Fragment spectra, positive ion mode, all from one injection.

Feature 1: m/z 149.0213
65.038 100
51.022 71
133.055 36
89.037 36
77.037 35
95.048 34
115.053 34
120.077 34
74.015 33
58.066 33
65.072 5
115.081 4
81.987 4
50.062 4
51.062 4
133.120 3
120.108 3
Ion formula probably C8H5O3+. This scan alone may not settle the call. Retention 27.1 min.
Peak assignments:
- m/z 51.022 C4H3+ (loss of C4H2O3)
- m/z 65.038 C5H5+ (loss of C3O3)

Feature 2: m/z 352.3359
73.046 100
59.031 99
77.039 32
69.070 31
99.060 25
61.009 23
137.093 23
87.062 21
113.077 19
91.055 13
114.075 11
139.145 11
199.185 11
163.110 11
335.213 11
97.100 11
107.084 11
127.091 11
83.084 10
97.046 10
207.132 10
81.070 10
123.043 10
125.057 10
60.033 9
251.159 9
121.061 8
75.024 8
Low-mass fragments fit 107.084 C8H11+, 97.100 C7H13+, 83.084 C6H11+, 81.070 C6H9+, 77.039 C6H5+, 69.070 C5H9+. No confident formula. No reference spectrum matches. Retention 25.3 min.

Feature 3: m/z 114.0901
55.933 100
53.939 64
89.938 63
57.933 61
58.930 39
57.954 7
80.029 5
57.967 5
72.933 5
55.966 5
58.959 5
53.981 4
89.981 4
Ion formula probably C6H12NO+. This scan alone may not settle the call. Some main peaks are unassigned, so the spectrum may be mixed. Retention 26.9 min.

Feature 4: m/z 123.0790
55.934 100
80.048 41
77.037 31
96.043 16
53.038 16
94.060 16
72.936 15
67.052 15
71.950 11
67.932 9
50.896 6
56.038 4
Ion formula probably C8H11O+. This scan alone may not settle the call. Some main peaks are unassigned, so the spectrum may be mixed. Retention 26.4 min.

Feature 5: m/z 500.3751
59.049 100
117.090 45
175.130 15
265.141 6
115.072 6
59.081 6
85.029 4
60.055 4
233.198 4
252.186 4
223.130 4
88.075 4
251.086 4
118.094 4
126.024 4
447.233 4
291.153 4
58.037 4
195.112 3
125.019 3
Likely PPG (8), CC(O)COC(C)COC(C)COC(C)COC(C)COC(C)COC(C)COC(C)CO (C24H50O9, [M+NH4]+). Likely class: Organooxygen compounds. This scan alone may not settle the call. Retention 25.2 min.
Candidates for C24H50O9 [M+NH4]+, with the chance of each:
- 0.74 PPG (8), CC(O)COC(C)COC(C)COC(C)COC(C)COC(C)COC(C)COC(C)CO
- 0.13 CC(O)COC(C)COC(C)COC(C)COCC(C)OCC(C)OCC(C)OCC(C)O
- 0.13 none of these
Peak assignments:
- m/z 59.049 C3H7O+
- m/z 117.090 C6H13O2+
- m/z 265.141 C15H21O4+

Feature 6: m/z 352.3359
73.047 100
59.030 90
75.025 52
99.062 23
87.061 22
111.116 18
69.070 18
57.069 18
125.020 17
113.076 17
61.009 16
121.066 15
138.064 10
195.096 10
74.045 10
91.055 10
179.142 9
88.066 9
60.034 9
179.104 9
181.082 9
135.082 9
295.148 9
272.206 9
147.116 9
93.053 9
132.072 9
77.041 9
Low-mass fragments fit 147.116 C11H15+, 138.064 C6H8N3O+, 111.116 C8H15+, 93.053 C3H9O3+, 91.055 C7H7+, 69.070 C5H9+, 57.069 C4H9+. No confident formula. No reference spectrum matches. Retention 26.0 min.

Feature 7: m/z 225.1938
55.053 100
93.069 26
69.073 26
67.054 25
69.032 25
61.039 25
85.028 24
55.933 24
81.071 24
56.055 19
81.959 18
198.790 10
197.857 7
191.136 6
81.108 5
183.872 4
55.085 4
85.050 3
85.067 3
C13H25N2O+; most likely C13H24N2O as [M+H]+. No structure assigned. Retention 26.8 min.
Candidates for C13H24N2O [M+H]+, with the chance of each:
- 0.17 Dicyclohexylurea, O=C(NC1CCCCC1)NC1CCCCC1
- 0.83 none of these
Peak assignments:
- m/z 55.053 C4H7+
- m/z 67.054 C5H7+
- m/z 69.032 C4H5O+
- m/z 93.069 C7H9+

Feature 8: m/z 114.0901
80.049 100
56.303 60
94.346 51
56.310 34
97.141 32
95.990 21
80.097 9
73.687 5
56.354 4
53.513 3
C6H12NO+; most likely C6H11NO as [M+H]+. No structure assigned. Some main peaks are unassigned, so the spectrum may be mixed. Retention 26.1 min.

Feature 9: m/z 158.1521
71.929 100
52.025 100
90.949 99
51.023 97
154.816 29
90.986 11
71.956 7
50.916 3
Ion formula probably C9H20NO+. This scan alone may not settle the call. Some main peaks are unassigned, so the spectrum may be mixed. Retention 26.5 min.

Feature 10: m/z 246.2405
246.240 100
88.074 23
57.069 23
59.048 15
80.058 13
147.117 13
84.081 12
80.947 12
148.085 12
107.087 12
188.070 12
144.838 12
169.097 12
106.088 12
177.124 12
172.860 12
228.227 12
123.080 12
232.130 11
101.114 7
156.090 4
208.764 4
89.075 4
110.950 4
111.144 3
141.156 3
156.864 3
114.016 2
Composition C14H32NO2+; not identified further. Retention 26.3 min.

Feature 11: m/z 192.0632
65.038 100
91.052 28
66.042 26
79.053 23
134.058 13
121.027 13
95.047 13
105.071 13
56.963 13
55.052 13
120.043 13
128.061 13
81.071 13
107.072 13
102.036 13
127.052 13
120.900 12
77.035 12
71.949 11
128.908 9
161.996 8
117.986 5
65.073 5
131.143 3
Ion formula probably C10H10NO3+. This scan alone may not settle the call. Retention 26.2 min.

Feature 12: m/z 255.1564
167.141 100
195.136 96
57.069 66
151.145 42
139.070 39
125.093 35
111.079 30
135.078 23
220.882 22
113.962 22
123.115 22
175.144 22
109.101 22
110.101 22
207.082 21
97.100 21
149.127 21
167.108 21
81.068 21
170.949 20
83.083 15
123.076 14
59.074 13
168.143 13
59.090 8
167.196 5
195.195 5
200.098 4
Ion formula probably C14H23O4+. This scan alone may not settle the call. Retention 26.4 min.

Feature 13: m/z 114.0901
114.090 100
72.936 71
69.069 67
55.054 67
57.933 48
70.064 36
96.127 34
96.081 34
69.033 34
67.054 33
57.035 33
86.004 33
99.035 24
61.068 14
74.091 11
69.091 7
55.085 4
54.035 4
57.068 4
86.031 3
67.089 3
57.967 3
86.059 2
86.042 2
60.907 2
C6H12NO+; most likely C6H11NO as [M+H]+. No structure assigned. Retention 26.1 min.
Candidates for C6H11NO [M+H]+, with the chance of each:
- 0.24 Caprolactam, OC1=NCCCCC1
- 0.07 4-amino-2-methylcyclopent-3-en-1-ol, CC1C=C(N)CC1O
- 0.04 2-(aziridin-2-yl)-2-methylpropanal, CC(C)(C=O)C1CN1
- 0.65 none of these
Peak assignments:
- m/z 55.054 C4H7+ (loss of C2H5NO)
- m/z 57.068 C4H9+ (loss of C2H3NO)
- m/z 67.054 C5H7+ (loss of CH5NO)
- m/z 69.033 C4H5O+ (loss of C2H7N)
- m/z 69.069 C5H9+ (loss of CH3NO)
- m/z 70.064 C4H8N+ (loss of C2H4O)
- m/z 96.081 C6H10N+ (loss of H2O)
- m/z 114.090 precursor

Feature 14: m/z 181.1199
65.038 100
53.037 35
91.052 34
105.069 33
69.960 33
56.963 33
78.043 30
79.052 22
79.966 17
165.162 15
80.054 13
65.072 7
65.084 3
Low-mass fragments fit 105.069 C8H9+, 65.038 C5H5+. No confident formula. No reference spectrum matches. Retention 26.0 min.

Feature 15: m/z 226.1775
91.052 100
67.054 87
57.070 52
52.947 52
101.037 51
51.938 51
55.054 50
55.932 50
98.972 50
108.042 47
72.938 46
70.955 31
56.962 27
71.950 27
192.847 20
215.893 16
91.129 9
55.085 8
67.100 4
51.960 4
Ion formula probably C13H24NO2+. This scan alone may not settle the call. Some main peaks are unassigned, so the spectrum may be mixed. Retention 25.5 min.

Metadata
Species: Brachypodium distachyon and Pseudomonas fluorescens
Mass spectrometer: 6520 Quadrupole Time-of-Flight LC/MS
Sample: strain: Bd21 and SBW25; material: plant growth solution
Study: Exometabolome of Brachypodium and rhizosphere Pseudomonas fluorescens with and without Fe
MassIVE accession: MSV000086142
